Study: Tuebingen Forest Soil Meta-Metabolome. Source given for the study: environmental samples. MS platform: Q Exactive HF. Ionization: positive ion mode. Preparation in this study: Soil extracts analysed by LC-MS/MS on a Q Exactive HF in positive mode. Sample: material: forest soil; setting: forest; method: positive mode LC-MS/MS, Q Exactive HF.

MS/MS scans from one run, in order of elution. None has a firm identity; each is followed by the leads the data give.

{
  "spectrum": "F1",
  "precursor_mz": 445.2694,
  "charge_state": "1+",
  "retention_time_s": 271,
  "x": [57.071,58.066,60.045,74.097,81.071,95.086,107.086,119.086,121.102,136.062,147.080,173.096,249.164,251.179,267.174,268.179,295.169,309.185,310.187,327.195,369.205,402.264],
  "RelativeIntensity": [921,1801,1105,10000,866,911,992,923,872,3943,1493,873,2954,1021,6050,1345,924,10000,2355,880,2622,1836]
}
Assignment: Ion formula probably C25H37N2O5+. (p = 0.56).
Peaks: 57.071 C4H9+; 58.066 C3H8N+; 60.045 C2H6NO+; 74.097 C4H12N+; 81.071 C6H9+; 95.086 C7H11+; 107.086 C8H11+; 119.086 C9H11+; 147.080 C10H11O+; 173.096 C12H13O+; 249.164 C19H21+; 251.179 C19H23+; 267.174 C19H23O+; 295.169 C20H23O2+; 309.185 C21H25O2+; 327.195 C21H27O3+; 369.205 C23H29O4+; 402.264 C24H36NO4+

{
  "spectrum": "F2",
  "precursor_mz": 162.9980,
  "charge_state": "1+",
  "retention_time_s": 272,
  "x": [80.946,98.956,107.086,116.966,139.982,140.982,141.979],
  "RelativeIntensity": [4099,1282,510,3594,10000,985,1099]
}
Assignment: Reads as inorganic or metal-containing ion. (p = 0.80)

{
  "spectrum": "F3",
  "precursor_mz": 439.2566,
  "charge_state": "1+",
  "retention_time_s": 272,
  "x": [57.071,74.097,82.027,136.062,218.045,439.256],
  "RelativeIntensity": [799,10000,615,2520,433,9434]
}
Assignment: Ion formula probably C24H36N2NaO4+. Another ion of the same compound would help confirm this. (p = 0.86).
Peaks: 57.071 C4H9+; 74.097 C4H12N+; 82.027 C2H5NNaO+; 218.045 C11H8NO4+; 439.256 C24H36N2NaO4+ (precursor)

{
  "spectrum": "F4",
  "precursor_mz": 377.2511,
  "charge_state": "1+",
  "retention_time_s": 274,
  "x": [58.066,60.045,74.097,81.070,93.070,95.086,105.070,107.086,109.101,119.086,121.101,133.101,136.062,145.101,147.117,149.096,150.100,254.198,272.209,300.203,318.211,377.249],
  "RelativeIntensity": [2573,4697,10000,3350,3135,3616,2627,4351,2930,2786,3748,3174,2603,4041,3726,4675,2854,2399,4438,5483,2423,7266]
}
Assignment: Ion formula C22H34NO4+; adduct and structure open. The selected precursor is its M+1 isotope peak. (p = 0.97)

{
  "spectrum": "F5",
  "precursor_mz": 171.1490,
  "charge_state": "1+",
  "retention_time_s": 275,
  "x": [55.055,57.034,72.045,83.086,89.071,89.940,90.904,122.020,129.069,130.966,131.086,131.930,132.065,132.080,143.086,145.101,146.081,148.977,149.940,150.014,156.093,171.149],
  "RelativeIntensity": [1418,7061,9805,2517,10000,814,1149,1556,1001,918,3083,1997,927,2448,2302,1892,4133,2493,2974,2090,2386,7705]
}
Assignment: Likely formula C9H18N2O ([M+H]+, ion C9H19N2O+). (p = 0.80).
Peaks: 55.055 C4H7+; 57.034 C3H5O+; 72.045 C3H6NO+; 83.086 C6H11+; 89.071 C3H9N2O+; 171.149 C9H19N2O+ (precursor)

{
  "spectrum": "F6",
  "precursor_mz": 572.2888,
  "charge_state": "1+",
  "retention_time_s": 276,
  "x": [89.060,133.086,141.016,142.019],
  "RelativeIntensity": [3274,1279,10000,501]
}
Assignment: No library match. No confident formula. Low-mass fragments fit 89.060 C4H9O2+.

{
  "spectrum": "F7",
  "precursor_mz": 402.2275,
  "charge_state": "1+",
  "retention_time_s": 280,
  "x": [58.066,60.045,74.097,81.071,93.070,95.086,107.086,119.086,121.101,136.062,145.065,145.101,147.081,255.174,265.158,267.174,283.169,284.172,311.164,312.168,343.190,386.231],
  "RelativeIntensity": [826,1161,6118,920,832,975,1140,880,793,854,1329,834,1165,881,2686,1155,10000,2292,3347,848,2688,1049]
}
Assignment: Ion formula probably C23H32NO5+. (p = 0.65).
Peaks: 58.066 C3H8N+; 60.045 C2H6NO+; 74.097 C4H12N+; 81.071 C6H9+; 93.070 C7H9+; 95.086 C7H11+; 107.086 C8H11+; 119.086 C9H11+; 145.065 C10H9O+; 147.081 C10H11O+; 265.158 C19H21O+; 267.174 C19H23O+; 283.169 C19H23O2+; 311.164 C20H23O3+; 343.190 C21H27O4+

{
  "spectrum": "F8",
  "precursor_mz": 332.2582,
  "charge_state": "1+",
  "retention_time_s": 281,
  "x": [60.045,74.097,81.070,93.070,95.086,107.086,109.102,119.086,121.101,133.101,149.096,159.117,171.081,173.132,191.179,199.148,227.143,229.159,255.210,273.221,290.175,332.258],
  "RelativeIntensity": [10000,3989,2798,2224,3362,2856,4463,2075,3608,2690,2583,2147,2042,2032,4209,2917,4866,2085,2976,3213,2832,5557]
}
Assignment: Likely formula C21H33NO2 ([M+H]+, ion C21H34NO2+). This scan alone may not settle the call. (p = 0.75).
Candidates for C21H33NO2 [M+H]+, with the chance of each: C=C1CC23CCC4C(C)(NC(C)=O)CCCC4(C)C2CCC1(O)C3, p=30%; something else, p=70%
Peaks: 60.045 C2H6NO+; 74.097 C4H12N+; 81.070 C6H9+; 93.070 C7H9+; 95.086 C7H11+; 107.086 C8H11+; 109.102 C8H13+; 119.086 C9H11+; 149.096 C10H13O+; 171.081 C12H11O+; 191.179 C14H23+; 199.148 C15H19+; 229.159 C16H21O+; 255.210 C19H27+; 273.221 C19H29O+; 332.258 C21H34NO2+ (precursor)

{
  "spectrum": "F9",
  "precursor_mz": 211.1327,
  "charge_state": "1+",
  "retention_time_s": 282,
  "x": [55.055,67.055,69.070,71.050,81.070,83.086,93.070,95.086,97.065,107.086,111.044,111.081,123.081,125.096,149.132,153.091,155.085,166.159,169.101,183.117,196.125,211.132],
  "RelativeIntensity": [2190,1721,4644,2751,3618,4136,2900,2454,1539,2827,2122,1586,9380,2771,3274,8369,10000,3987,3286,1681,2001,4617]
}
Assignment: Ion formula C12H19O3+; adduct and structure open. (p = 0.99).
Peaks: 55.055 C4H7+; 67.055 C5H7+; 69.070 C5H9+; 71.050 C4H7O+; 81.070 C6H9+; 83.086 C6H11+; 93.070 C7H9+; 95.086 C7H11+; 97.065 C6H9O+; 107.086 C8H11+; 111.044 C6H7O2+; 111.081 C7H11O+; 123.081 C8H11O+; 125.096 C8H13O+; 149.132 C11H17+; 153.091 C9H13O2+; 211.132 C12H19O3+ (precursor)

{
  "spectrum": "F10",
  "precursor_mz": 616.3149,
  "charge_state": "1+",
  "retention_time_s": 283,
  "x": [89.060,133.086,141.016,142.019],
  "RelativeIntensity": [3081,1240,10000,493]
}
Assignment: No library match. No confident formula. Low-mass fragments fit 89.060 C4H9O2+.

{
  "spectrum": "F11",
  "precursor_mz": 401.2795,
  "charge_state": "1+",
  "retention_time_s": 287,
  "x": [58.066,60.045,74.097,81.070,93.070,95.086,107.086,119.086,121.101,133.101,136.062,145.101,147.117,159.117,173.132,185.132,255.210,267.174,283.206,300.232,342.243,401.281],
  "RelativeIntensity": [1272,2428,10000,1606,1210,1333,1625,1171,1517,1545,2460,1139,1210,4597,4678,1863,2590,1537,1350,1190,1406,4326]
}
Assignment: Ion formula probably C24H37N2O3+. Another ion of the same compound would help confirm this. (p = 0.82).
Peaks: 58.066 C3H8N+; 60.045 C2H6NO+; 74.097 C4H12N+; 81.070 C6H9+; 93.070 C7H9+; 95.086 C7H11+; 107.086 C8H11+; 119.086 C9H11+; 185.132 C14H17+; 267.174 C19H23O+; 283.206 C20H27O+; 300.232 C20H30NO+; 342.243 C22H32NO2+; 401.281 C24H37N2O3+ (precursor)

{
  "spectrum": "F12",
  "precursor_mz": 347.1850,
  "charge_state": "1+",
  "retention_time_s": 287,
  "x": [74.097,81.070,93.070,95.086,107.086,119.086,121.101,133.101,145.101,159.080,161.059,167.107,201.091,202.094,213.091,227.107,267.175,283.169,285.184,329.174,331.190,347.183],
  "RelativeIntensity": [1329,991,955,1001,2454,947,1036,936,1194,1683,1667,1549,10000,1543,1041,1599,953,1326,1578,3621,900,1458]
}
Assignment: Likely formula C20H26O5 ([M+H]+, ion C20H27O5+). (p = 0.89).
Peaks: 81.070 C6H9+; 93.070 C7H9+; 95.086 C7H11+; 107.086 C8H11+; 119.086 C9H11+; 159.080 C11H11O+; 161.059 C10H9O2+; 167.107 C10H15O2+; 201.091 C13H13O2+; 213.091 C14H13O2+; 227.107 C15H15O2+; 267.175 C19H23O+; 283.169 C19H23O2+; 347.183 C20H27O5+ (precursor)

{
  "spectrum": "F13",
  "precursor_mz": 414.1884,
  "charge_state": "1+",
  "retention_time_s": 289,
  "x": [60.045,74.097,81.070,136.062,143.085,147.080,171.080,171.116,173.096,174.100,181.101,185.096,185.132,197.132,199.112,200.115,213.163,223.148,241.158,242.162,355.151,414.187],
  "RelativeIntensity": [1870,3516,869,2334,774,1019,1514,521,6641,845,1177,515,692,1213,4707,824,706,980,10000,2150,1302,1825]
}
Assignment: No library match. No confident formula. Low-mass fragments fit 173.096 C12H13O+, 143.085 C11H11+, 81.070 C6H9+, 74.097 C4H12N+.

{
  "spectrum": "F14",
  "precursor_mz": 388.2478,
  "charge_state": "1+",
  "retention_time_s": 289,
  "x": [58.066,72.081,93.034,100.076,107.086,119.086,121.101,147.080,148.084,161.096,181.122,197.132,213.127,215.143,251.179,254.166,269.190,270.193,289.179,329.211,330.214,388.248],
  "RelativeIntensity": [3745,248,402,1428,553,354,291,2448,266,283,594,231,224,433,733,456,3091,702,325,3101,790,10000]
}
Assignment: Ion formula probably C23H34NO4+. This scan alone may not settle the call. (p = 0.78).
Peaks: 58.066 C3H8N+; 72.081 C4H10N+; 93.034 C6H5O+; 100.076 C5H10NO+; 107.086 C8H11+; 119.086 C9H11+; 147.080 C10H11O+; 161.096 C11H13O+; 181.122 C11H17O2+; 197.132 C15H17+; 213.127 C15H17O+; 215.143 C15H19O+; 251.179 C19H23+; 254.166 C18H22O+•; 269.190 C19H25O+; 289.179 C18H25O3+; 329.211 C21H29O3+; 388.248 C23H34NO4+ (precursor)

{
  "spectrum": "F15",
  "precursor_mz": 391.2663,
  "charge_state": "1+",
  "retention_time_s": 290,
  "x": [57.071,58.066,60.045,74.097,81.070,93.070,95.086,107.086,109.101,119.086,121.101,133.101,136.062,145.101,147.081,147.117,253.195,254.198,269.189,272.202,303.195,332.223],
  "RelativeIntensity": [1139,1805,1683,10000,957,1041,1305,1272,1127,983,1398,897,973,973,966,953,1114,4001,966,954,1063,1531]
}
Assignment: Ion formula probably C23H36NO4+. The selected precursor is its M+1 isotope peak. (p = 0.65)

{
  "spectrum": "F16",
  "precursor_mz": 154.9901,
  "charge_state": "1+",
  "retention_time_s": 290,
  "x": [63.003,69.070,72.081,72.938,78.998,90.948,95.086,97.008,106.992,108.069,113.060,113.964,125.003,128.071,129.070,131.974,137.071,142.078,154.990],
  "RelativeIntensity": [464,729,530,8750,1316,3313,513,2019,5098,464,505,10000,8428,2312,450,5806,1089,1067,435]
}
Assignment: Probably not a sample metabolite as such: iron adduct ion, FeC4H7N2O+. (p = 0.90)

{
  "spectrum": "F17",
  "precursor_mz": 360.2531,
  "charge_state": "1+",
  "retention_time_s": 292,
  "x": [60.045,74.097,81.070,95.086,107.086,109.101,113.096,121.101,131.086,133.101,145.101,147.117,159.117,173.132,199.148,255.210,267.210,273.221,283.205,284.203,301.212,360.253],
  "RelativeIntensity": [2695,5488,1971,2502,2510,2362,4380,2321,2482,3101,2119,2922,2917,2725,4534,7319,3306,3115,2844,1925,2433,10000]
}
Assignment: Likely formula C22H33NO3 ([M+H]+, ion C22H34NO3+). (p = 0.80).
Peaks: 60.045 C2H6NO+; 74.097 C4H12N+; 81.070 C6H9+; 95.086 C7H11+; 107.086 C8H11+; 109.101 C8H13+; 113.096 C7H13O+; 199.148 C15H19+; 255.210 C19H27+; 267.210 C20H27+; 273.221 C19H29O+; 360.253 C22H34NO3+ (precursor)

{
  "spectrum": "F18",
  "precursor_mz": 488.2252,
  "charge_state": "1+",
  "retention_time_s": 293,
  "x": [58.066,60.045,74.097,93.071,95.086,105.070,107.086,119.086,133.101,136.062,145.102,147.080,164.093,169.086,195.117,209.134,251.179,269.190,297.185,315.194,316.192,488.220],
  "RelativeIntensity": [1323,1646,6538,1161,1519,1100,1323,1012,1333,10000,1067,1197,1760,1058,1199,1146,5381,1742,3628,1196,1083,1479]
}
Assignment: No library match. No confident formula. Low-mass fragments fit 164.093 C7H10N5+, 119.086 C9H11+, 107.086 C8H11+, 105.070 C8H9+, 95.086 C7H11+.

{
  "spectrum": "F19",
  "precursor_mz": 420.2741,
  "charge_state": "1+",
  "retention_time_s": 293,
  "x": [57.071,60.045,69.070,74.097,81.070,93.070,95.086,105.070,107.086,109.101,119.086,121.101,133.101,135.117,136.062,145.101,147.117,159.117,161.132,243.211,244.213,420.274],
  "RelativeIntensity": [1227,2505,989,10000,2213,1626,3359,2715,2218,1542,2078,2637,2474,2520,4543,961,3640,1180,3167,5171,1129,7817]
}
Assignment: Ion formula probably C24H38NO5+. This scan alone may not settle the call. (p = 0.86).
Peaks: 57.071 C4H9+; 60.045 C2H6NO+; 69.070 C5H9+; 74.097 C4H12N+; 81.070 C6H9+; 93.070 C7H9+; 95.086 C7H11+; 105.070 C8H9+; 107.086 C8H11+; 109.101 C8H13+; 119.086 C9H11+; 161.132 C12H17+; 243.211 C18H27+; 420.274 C24H38NO5+ (precursor)

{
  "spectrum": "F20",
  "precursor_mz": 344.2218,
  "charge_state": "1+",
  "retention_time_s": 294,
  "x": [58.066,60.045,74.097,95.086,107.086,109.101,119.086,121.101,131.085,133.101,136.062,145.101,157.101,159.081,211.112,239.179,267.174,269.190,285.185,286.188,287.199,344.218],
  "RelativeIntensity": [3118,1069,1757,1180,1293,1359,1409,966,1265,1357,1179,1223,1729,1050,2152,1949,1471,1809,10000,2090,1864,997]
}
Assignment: Ion formula probably C21H30NO3+. (p = 0.82).
Candidates for C21H29NO3 [M+H]+, with the chance of each: CC1(C)C(=O)CCC2(C)C1=CCC1C3CC(=NO)C(=O)C3(C)CCC12, p=10%; something else, p=90%
Peaks: 58.066 C3H8N+; 60.045 C2H6NO+; 74.097 C4H12N+; 95.086 C7H11+; 107.086 C8H11+; 109.101 C8H13+; 119.086 C9H11+; 159.081 C11H11O+; 211.112 C15H15O+; 239.179 C18H23+; 267.174 C19H23O+; 269.190 C19H25O+; 285.185 C19H25O2+

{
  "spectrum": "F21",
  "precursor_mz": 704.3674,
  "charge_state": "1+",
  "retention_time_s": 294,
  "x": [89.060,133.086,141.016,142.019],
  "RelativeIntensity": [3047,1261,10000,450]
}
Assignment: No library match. No confident formula. Low-mass fragments fit 89.060 C4H9O2+.

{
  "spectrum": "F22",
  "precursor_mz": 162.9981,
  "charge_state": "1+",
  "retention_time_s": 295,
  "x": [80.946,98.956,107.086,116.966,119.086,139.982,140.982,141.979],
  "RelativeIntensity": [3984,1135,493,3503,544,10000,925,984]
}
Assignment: Reads as inorganic or metal-containing ion. (p = 0.80)
